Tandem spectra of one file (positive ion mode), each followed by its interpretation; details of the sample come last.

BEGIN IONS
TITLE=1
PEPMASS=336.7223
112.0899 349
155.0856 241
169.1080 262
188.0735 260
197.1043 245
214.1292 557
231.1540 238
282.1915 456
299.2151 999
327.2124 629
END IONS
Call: Formula: undetermined. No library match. Retention time: 226 s.

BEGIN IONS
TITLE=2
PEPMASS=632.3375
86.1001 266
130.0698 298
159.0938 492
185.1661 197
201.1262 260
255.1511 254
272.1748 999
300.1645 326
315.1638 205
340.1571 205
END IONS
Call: Tentative composition C30H46N7O8+. (p = 0.58). Retention time: 228 s.
Annotated peaks: 315.1638: C8H23N6O7+; 300.1645: C7H22N7O6+; 255.1511: C16H19N2O+; 201.1262: C12H15N3+•; 185.1661: C10H21N2O+

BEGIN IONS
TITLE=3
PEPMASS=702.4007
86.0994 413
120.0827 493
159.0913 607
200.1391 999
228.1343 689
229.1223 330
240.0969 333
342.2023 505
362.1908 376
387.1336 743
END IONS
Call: C31H56N7O11+; most likely C31H55N7O11 as [M+H]+. No structure assigned. Class: Carboxylic acids and derivatives. This scan alone may not settle the call. (p = 0.85). Retention time: 232 s.
Annotated peaks: 228.1343: C10H18N3O3+

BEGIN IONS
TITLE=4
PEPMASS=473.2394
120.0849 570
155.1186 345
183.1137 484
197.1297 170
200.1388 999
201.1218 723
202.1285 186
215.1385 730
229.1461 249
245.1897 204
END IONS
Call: Tentative composition C24H33N4O6+. This scan alone may not settle the call. Retention time: 235 s.

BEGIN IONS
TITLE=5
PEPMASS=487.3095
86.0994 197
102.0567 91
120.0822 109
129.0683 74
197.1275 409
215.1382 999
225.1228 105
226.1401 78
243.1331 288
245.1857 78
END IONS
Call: Tentative composition C23H43N4O7+. This scan alone may not settle the call. Retention time: 237 s.

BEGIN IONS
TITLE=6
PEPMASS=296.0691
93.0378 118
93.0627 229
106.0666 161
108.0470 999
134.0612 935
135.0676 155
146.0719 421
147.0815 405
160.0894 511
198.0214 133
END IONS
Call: Tentatively Acetyl-sulfamethoxazole, CC(=O)Nc1ccc(S(=O)(=O)Nc2cc(C)on2)cc1 (C12H13N3O4S, [M+H]+). Class: Benzene and substituted derivatives. (p = 0.58). Retention time: 238 s.
Annotated peaks: 160.0894: C11H12O+•; 147.0815: C10H11O+; 146.0719: C8H8N3+; 135.0676: C8H9NO+•; 134.0612: C8H8NO+; 106.0666: C7H8N+; 93.0378: C3H9OS+
Structure candidates for C12H13N3O4S [M+H]+, most likely first: Acetyl-sulfamethoxazole, CC(=O)Nc1ccc(S(=O)(=O)Nc2cc(C)on2)cc1: 0.58; none of these: 0.42

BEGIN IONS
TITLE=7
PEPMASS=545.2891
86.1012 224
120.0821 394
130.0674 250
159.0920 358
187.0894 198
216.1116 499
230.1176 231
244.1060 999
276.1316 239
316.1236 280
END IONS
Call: Small ions: 159.0920 C10H11N2+, 120.0821 C8H10N+. Often a marker: 159.0920 (tryptophan immonium), 120.0821 (phenylalanine immonium); isomers are possible. Formula: undetermined. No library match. Retention time: 238 s.

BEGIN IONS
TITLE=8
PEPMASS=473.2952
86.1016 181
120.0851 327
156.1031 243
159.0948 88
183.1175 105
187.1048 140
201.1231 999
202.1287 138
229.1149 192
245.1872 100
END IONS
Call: Tentative composition C22H41N4O7+. May be an in-source fragment. (p = 0.59). Retention time: 239 s.
Annotated peaks: 245.1872: C12H25N2O3+; 229.1149: C5H17N4O6+; 201.1231: C9H17N2O3+; 183.1175: C14H15+; 156.1031: C8H14NO2+

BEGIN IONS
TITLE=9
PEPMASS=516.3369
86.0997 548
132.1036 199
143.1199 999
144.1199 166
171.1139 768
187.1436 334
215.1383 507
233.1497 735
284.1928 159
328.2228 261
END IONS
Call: C24H46N5O7+; most likely C24H45N5O7 as [M+H]+. No structure assigned. Class: Carboxylic acids and derivatives. (p = 0.94). Retention time: 240 s.
Annotated peaks: 328.2228: C16H30N3O4+; 284.1928: C9H26N5O5+; 233.1497: C10H21N2O4+; 171.1139: C8H15N2O2+

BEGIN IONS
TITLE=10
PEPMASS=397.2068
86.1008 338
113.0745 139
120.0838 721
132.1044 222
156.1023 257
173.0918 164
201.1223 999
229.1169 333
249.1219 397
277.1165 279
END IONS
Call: Tentative composition C18H29N4O6+. This scan alone may not settle the call. Retention time: 242 s.

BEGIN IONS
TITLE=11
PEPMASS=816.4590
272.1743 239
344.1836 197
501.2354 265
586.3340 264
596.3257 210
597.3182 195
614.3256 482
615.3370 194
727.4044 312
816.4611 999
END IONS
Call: Formula: undetermined. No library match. Retention time: 246 s.

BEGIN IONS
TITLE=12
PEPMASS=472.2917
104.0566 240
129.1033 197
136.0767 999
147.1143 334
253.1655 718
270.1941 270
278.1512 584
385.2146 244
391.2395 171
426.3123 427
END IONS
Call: Small ions: 136.0767 C8H10NO+, 129.1033 C6H13N2O+. Often a marker: 136.0767 (tyrosine immonium); isomers are possible. Formula: undetermined. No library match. Retention time: 247 s.

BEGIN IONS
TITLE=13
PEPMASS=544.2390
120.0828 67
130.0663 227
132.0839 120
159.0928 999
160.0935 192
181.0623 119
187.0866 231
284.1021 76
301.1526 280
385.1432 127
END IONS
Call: C26H34N5O8+; most likely C26H33N5O8 as [M+H]+. No structure assigned. (p = 0.71). Retention time: 247 s.
Annotated peaks: 301.1526: C12H21N4O5+; 187.0866: C11H11N2O+; 181.0623: C8H9N2O3+; 159.0928: C10H11N2+; 130.0663: C9H8N+

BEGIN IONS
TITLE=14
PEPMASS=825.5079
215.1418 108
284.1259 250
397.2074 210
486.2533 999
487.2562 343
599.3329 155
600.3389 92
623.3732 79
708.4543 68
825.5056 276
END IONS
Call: Tentative composition C39H69N8O11+. This scan alone may not settle the call. (p = 0.73). Retention time: 247 s.
Annotated peaks: 825.5056: C39H69N8O11+ precursor; 599.3329: C28H47N4O10+; 215.1418: C13H17N3+•

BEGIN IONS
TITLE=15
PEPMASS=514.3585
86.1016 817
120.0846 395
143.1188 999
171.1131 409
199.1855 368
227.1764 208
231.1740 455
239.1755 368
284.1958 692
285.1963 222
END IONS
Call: Tentative composition C25H48N5O6+. (p = 0.57). Retention time: 252 s.
Annotated peaks: 284.1958: C9H26N5O5+; 239.1755: C13H23N2O2+; 231.1740: C14H21N3+•; 227.1764: C12H23N2O2+; 171.1131: C8H15N2O2+; 143.1188: C7H15N2O+
Structure candidates for C25H47N5O6 [M+H]+, most likely first: CCC(C)C(NC(=O)CNC(=O)C(N)CC(C)C)C(=O)NC(C(=O)NC(C(=O)O)C(C)C)C(C)CC (in silico): 0.05; CC(C)CC(N)C(=O)NC(CC(C)C)C(=O)NC(C(=O)NC(C)C(=O)NC(C(=O)O)C(C)C)C(C)C: 0.04; CCC(C)C(NC(=O)CN)C(=O)NC(CC(C)C)C(=O)NC(CC(C)C)C(=O)NC(C(=O)O)C(C)C (in silico): 0.03; none of these: 0.88

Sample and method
Source: Homo sapiens
Instrument: maXis
Study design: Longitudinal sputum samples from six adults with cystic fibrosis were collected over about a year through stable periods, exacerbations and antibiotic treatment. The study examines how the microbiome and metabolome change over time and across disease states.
Material: sputum
Extract: ethyl acetate and methanol
Clinical group: cystic fibrosis
Method: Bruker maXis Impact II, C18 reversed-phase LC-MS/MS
Dataset: Longitudinal CF Sputum Samples
Keywords: Cystic Fibrosis
Accession: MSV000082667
